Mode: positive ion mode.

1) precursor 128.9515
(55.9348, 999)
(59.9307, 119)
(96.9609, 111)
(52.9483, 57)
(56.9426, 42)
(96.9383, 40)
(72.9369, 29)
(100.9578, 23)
Reads as inorganic or metal-containing ion. Confidence 0.80.

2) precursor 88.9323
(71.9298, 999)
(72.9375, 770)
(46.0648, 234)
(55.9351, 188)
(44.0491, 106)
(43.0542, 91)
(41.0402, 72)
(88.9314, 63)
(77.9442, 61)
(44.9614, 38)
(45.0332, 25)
Reads as inorganic or metal-containing ion. Confidence 0.80.

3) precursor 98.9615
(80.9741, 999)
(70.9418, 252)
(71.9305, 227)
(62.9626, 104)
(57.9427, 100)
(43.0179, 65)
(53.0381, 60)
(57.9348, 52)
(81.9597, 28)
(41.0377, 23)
Reads as inorganic or metal-containing ion. Confidence 0.80.

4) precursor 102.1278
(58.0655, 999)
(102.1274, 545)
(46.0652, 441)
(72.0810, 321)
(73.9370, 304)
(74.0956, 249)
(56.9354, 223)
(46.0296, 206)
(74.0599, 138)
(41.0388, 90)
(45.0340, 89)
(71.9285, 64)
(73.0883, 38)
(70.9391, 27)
Likely Triethylamine, CCN(CC)CC (C6H15N, [M+H]+). Likely class: Organonitrogen compounds. Confidence 0.77.
Structure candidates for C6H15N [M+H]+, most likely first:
- Triethylamine, CCN(CC)CC 77%
- something else 23%
Annotated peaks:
- 102.1274 precursor
- 74.0956 C4H12N+ (C2H4 lost)
- 72.0810 C4H10N+ (C2H6 lost)
- 58.0655 C3H8N+ (C3H8 lost)
- 46.0652 C2H8N+ (C4H8 lost)
- 41.0388 C3H5+ (C3H11N lost)

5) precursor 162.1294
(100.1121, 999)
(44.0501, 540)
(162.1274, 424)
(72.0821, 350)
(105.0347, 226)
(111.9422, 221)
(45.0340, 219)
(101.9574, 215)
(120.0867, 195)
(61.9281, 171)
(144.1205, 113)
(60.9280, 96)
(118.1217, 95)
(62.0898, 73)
Small ions: 100.1121 C6H14N+, 44.0501 C2H6N+.

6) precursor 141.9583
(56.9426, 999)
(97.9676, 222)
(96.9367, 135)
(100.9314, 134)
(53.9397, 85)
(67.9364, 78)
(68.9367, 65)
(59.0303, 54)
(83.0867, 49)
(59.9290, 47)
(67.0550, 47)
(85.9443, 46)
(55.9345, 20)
Reads as inorganic or metal-containing ion. Confidence 0.80.

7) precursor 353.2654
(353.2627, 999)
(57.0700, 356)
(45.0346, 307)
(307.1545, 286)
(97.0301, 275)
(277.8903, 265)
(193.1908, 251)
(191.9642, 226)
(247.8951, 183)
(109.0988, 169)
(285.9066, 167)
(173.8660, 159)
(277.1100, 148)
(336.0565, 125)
Small ions: 57.0700 C4H9+.

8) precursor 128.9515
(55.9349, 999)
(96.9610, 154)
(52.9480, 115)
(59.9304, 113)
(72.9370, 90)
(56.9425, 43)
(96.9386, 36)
Reads as inorganic or metal-containing ion. Confidence 0.80.

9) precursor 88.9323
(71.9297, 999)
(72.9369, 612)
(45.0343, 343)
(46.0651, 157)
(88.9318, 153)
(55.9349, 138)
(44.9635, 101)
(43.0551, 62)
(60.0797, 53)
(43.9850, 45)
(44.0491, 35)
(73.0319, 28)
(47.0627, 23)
Reads as inorganic or metal-containing ion. Confidence 0.80.

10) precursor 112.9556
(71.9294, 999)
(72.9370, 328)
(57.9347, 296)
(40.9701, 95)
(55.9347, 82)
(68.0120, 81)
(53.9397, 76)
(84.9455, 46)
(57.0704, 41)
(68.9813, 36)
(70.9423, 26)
Reads as inorganic or metal-containing ion. Confidence 0.80.

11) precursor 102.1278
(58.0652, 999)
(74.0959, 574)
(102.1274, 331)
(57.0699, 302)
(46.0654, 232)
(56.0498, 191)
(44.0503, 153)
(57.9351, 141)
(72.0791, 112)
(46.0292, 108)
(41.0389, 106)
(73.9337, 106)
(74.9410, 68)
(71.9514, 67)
Likely Triethylamine, CCN(CC)CC (C6H15N, [M+H]+). Confidence 0.79.
Structure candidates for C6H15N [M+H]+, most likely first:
- Triethylamine, CCN(CC)CC 79%
- something else 21%
Annotated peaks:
- 102.1274 precursor
- 74.0959 C4H12N+ (C2H4 lost)
- 58.0652 C3H8N+ (C3H8 lost)
- 57.0699 C4H9+ (C2H7N lost)
- 46.0654 C2H8N+ (C4H8 lost)
- 44.0503 C2H6N+ (C4H10 lost)
- 41.0389 C3H5+ (C3H11N lost)

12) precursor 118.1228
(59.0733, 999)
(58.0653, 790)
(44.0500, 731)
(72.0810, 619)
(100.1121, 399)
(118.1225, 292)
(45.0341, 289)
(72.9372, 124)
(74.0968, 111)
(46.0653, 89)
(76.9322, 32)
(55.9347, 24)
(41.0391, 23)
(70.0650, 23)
Likely N,N-Diethylethanolamine, CCN(CC)CCO (C6H15NO, [M+H]+). Likely class: Organonitrogen compounds. Confidence 0.80.
Structure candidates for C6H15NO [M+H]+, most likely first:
- N,N-Diethylethanolamine, CCN(CC)CCO 80%
- something else 20%
Annotated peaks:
- 118.1225 precursor
- 100.1121 C6H14N+ (H2O lost)
- 74.0968 C4H12N+ (C2H4O lost)
- 72.0810 C4H10N+ (C2H6O lost)
- 58.0653 C3H8N+ (C3H8O lost)
- 46.0653 C2H8N+ (C4H8O lost)
- 45.0341 C2H5O+ (C4H11N lost)
- 44.0500 C2H6N+ (C4H10O lost)

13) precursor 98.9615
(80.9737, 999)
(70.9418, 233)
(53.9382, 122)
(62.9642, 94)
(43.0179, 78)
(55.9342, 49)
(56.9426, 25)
Reads as inorganic or metal-containing ion. Confidence 0.80.

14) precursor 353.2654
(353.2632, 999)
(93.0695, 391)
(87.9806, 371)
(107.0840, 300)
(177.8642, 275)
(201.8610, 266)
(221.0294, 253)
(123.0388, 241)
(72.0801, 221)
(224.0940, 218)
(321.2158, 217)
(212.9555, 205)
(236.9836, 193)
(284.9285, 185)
Small ions: 93.0695 C7H9+, 72.0801 C4H10N+.

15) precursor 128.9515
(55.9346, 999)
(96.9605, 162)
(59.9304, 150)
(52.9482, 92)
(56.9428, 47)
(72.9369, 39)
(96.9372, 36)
Reads as inorganic or metal-containing ion. Confidence 0.80.

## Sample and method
Species: Homo sapiens
MS platform: 6545 Q-TOF LC/MS
Project: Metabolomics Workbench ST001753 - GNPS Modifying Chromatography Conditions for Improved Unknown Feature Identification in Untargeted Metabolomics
Keywords: GNPS
Repository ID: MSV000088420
